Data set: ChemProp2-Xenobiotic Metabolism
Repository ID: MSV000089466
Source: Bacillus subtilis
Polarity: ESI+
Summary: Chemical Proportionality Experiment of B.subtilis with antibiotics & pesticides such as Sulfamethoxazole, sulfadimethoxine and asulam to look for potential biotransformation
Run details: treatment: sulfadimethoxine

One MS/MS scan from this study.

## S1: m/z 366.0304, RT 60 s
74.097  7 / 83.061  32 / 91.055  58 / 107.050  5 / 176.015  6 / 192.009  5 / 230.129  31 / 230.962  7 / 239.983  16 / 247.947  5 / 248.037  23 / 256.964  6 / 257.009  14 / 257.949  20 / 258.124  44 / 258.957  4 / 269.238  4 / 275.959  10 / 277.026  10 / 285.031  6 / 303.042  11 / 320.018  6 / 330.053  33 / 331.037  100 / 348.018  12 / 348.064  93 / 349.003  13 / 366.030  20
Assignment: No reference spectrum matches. No formula scored well. Precursor loses NH3 to 349.003, HCl to 330.053. Fragments with one fitting formula: 107.050 C7H7O+, 91.055 C7H7+. Possible markers: 91.055 (benzyl or tropylium).
